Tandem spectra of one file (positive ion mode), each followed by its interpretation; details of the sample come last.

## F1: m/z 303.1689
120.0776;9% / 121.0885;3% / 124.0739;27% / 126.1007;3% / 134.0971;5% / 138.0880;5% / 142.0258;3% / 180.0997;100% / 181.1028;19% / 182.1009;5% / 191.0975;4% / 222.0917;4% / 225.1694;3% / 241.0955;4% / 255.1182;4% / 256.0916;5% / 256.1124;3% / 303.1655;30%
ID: Best ion formula, uncertain: C17H23N2O3+. Confidence 0.53. Retention time: 3.1 min.
Annotated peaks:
124.0739 C7H10NO+
134.0971 C9H12N+
180.0997 C10H14NO2+
303.1655 C17H23N2O3+ precursor

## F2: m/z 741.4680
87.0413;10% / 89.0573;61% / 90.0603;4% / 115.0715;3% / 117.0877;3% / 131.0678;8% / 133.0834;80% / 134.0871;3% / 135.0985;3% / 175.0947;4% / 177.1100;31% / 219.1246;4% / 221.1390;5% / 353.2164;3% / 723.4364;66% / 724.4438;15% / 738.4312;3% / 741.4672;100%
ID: Mass differences fit NH3 to 724.4438. Fragments with one fitting formula: 89.0573 C4H9O2+. Possible markers: 89.0573 (polyethylene glycol unit). No formula scored well. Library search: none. Retention time: 3.2 min.

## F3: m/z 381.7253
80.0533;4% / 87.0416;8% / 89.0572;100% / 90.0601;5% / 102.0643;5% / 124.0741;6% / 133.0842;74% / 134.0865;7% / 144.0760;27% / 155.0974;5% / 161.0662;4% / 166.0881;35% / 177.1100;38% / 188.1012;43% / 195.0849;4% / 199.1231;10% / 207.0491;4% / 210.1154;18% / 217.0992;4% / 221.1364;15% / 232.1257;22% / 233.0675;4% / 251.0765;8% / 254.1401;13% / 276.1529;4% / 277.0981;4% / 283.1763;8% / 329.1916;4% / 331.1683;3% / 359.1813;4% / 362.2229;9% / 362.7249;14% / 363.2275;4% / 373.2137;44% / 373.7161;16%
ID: Fragments with one fitting formula: 89.0572 C4H9O2+, 87.0416 C4H7O2+. Possible markers: 89.0572 (polyethylene glycol unit). No formula scored well. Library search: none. Retention time: 3.2 min.

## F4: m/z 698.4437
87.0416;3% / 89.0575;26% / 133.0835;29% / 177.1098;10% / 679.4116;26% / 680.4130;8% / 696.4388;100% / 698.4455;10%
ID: Tentatively HO-PEG15-OH, OCCOCCOCCOCCOCCOCCOCCOCCOCCOCCOCCOCCOCCOCCOCCO (C30H62O16, [M+NH4]+). What was isolated is the M+2 isotope of that ion. Confidence 0.70. Retention time: 3.1 min.

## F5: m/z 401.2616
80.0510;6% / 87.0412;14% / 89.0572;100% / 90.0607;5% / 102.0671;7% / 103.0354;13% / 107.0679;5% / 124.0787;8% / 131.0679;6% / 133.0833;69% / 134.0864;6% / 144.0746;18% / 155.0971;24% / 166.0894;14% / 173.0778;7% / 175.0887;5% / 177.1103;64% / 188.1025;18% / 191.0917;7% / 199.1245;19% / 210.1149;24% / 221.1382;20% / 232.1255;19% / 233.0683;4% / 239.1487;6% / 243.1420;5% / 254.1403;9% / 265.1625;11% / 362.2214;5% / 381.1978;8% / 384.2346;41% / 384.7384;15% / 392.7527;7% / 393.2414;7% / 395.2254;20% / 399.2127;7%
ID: Best ion formula, uncertain: C20H37N2O6+. A better scan would help confirm this. Confidence 0.78. Retention time: 3.2 min.
Annotated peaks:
89.0572 C4H9O2+
107.0679 C4H11O3+
131.0679 C6H11O3+
173.0778 C8H13O4+
177.1103 C8H17O4+
191.0917 C8H15O5+
221.1382 C10H21O5+
239.1487 C10H23O6+
265.1625 C12H25O6+
384.2346 C20H34NO6+ (NH3 lost)

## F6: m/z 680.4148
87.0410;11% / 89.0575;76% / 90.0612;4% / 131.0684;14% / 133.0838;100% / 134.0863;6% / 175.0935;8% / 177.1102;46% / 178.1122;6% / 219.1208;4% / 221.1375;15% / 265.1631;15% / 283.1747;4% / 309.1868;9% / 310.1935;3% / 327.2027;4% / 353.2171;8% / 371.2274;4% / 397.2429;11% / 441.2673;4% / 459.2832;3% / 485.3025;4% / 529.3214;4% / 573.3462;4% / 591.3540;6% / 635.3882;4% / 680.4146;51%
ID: Fragments with one fitting formula: 89.0575 C4H9O2+. Possible markers: 89.0575 (polyethylene glycol unit). Formula candidates: C33H63NO11P+ (score 0.15, explains 93%). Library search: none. Retention time: 3.1 min.

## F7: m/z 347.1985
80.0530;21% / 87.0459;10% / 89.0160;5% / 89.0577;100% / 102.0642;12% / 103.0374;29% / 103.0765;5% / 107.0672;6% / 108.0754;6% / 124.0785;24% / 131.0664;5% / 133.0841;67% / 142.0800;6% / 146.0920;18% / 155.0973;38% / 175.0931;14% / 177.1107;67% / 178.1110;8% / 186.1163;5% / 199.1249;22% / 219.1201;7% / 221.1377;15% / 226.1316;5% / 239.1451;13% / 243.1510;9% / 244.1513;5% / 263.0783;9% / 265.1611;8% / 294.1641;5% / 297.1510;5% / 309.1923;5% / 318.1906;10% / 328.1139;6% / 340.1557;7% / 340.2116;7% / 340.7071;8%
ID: Likely magnesium adduct ion: MgC18H31N2OS+. Confidence 0.64. Retention time: 3.1 min.

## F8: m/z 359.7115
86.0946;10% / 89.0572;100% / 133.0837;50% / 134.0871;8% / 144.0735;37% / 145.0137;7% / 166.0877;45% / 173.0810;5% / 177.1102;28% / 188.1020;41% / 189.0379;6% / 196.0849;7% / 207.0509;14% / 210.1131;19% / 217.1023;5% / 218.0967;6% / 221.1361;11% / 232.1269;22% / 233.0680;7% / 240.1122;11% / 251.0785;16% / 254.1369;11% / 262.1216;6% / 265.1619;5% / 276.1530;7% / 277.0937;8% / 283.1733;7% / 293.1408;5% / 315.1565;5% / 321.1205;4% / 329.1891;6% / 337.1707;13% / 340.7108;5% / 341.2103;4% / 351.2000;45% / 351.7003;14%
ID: Fragments with one fitting formula: 89.0572 C4H9O2+, 86.0946 C5H12N+. Possible markers: 89.0572 (polyethylene glycol unit). No formula scored well. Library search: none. Retention time: 3.1 min.

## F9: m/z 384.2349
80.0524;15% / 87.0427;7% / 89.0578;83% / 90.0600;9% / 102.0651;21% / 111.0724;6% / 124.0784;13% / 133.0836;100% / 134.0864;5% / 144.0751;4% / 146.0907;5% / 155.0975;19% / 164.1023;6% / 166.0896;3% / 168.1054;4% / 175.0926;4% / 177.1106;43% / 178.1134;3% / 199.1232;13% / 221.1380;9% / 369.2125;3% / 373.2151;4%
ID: Best ion formula, uncertain: C20H34NO6+. A better scan would help confirm this. Confidence 0.84. Retention time: 3.2 min.
Annotated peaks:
87.0427 C4H7O2+
89.0578 C4H9O2+
177.1106 C8H17O4+
221.1380 C10H21O5+

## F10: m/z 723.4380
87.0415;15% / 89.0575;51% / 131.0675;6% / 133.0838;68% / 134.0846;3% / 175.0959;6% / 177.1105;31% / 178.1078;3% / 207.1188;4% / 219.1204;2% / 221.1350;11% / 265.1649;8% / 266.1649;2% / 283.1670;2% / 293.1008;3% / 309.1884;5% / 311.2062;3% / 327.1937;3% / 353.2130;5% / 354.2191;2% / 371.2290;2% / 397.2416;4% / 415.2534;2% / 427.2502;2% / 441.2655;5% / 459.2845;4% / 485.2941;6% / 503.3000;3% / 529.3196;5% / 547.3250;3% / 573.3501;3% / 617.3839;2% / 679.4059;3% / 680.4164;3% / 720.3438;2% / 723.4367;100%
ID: Tentatively HO-PEG16-OH, OCCOCCOCCOCCOCCOCCOCCOCCOCCOCCOCCOCCOCCOCCOCCOCCO (C32H66O17, [M+H]+). Class: Organooxygen compounds. A better scan would help confirm this. Confidence 0.65. Retention time: 3.1 min.
Annotated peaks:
87.0415 C4H7O2+
89.0575 C4H9O2+
131.0675 C6H11O3+
175.0959 C8H15O4+
177.1105 C8H17O4+
207.1188 C9H19O5+
221.1350 C10H21O5+
265.1649 C12H25O6+
309.1884 C14H29O7+
311.2062 C14H31O7+
327.1937 C21H27O3+
353.2130 C16H33O8+
397.2416 C18H37O9+
441.2655 C20H41O10+
485.2941 C22H45O11+
529.3196 C24H49O12+
547.3250 C24H51O13+
679.4059 C30H63O16+ (C2H4O lost)
723.4367 C32H67O17+ precursor
Chance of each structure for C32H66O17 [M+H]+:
HO-PEG16-OH, OCCOCCOCCOCCOCCOCCOCCOCCOCCOCCOCCOCCOCCOCCOCCOCCO 0.65
none of these 0.35

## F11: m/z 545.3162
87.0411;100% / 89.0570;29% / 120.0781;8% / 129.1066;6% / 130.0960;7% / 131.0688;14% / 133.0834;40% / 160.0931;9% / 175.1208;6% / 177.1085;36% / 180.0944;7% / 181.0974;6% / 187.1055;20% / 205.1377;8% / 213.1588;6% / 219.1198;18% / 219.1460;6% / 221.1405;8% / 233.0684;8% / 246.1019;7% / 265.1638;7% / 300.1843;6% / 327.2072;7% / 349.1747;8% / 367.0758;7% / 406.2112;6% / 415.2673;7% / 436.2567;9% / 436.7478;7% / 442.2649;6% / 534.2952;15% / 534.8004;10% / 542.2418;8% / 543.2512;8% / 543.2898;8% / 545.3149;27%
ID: Best ion formula, uncertain: C24H49O13+. A better scan would help confirm this. Some main peaks are unassigned, so the spectrum may be mixed. Retention time: 3.2 min.

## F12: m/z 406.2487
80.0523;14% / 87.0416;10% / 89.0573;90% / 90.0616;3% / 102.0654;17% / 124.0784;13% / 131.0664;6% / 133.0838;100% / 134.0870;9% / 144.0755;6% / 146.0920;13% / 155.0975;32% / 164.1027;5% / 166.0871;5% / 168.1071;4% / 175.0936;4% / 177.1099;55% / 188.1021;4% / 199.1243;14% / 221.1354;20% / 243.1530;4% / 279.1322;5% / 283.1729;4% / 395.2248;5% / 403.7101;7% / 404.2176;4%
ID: Fragments with one fitting formula: 89.0573 C4H9O2+, 87.0416 C4H7O2+. Possible markers: 89.0573 (polyethylene glycol unit). No formula scored well. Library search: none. Retention time: 3.2 min.

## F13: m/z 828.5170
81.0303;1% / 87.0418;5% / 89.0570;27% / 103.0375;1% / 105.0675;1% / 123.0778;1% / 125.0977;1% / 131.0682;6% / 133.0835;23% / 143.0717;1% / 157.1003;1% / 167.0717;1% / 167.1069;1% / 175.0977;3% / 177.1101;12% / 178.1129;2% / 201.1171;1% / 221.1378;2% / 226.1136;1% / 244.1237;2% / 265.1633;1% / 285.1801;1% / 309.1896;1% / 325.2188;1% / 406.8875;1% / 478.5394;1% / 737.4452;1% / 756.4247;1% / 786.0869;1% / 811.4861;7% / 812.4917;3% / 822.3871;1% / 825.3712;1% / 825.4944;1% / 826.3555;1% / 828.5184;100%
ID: Best ion formula, uncertain: C36H78NO19+. Class: Organooxygen compounds. Confidence 0.84. Retention time: 3.2 min.
Annotated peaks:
87.0418 C4H7O2+
105.0675 C8H9+
123.0778 C8H11O+
131.0682 C6H11O3+
157.1003 C12H13+
177.1101 C8H17O4+
221.1378 C10H21O5+
265.1633 C12H25O6+
285.1801 C19H25O2+
309.1896 C14H29O7+
811.4861 C36H75O19+ (NH3 lost)
828.5184 C36H78NO19+ precursor

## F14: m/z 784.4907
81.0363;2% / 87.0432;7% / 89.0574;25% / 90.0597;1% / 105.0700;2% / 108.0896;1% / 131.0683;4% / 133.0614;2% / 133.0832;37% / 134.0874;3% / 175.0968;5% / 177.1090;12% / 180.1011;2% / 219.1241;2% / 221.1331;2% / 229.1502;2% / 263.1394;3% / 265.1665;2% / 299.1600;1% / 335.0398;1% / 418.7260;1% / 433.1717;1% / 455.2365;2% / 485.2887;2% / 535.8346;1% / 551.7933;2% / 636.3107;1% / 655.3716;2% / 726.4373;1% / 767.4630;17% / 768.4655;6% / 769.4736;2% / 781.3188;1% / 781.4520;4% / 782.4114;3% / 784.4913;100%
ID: Likely HO-PEG17-OH, OCCOCCOCCOCCOCCOCCOCCOCCOCCOCCOCCOCCOCCOCCOCCOCCOCCO (C34H70O18, [M+NH4]+). Class: Organooxygen compounds. Confidence 0.78. Retention time: 3.2 min.
Annotated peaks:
87.0432 C4H7O2+
89.0574 C4H9O2+ (piece *CCOCCO)
105.0700 C8H9+
131.0683 C6H11O3+
175.0968 C8H15O4+
177.1090 C8H17O4+ (piece *CCOCCOCCOCCO)
180.1011 C10H14NO2+
221.1331 C17H17+
263.1394 C19H19O+
767.4630 C34H71O18+ (NH3 lost)
784.4913 C34H74NO18+ precursor
Chance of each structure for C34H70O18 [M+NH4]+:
HO-PEG17-OH, OCCOCCOCCOCCOCCOCCOCCOCCOCCOCCOCCOCCOCCOCCOCCOCCOCCO 0.78
none of these 0.22

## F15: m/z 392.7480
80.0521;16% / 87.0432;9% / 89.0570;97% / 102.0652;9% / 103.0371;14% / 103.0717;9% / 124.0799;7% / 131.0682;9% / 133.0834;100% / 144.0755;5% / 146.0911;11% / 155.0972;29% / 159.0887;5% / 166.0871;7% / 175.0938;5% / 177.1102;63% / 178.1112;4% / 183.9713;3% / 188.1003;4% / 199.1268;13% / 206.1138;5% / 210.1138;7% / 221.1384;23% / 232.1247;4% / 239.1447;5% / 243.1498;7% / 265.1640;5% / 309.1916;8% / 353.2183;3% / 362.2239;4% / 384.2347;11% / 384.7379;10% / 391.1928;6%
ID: Fragments with one fitting formula: 103.0371 C4H7O3+, 87.0432 C4H7O2+. No formula scored well. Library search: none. Retention time: 3.2 min.

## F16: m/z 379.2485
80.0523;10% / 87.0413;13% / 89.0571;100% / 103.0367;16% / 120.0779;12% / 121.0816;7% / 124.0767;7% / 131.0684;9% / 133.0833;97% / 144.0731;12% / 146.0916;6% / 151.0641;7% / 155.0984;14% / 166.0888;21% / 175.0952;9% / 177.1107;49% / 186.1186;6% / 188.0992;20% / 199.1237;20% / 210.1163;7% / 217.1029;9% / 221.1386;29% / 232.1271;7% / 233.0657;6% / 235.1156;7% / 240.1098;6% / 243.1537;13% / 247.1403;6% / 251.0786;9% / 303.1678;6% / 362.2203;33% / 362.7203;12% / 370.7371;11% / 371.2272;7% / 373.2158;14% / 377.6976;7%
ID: Best ion formula, uncertain: C22H35O5+. A better scan would help confirm this. Confidence 0.73. Retention time: 3.2 min.
Annotated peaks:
103.0367 C4H7O3+
131.0684 C6H11O3+
175.0952 C8H15O4+
217.1029 C10H17O5+

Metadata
Source: Homo sapiens
MS platform: maXis
Study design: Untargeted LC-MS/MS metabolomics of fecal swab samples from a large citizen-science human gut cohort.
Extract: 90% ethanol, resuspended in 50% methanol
Material: feces
Clinical group: unhealthy (not otherwise specified)
Data set: AmericanGut3K dataset
Accession: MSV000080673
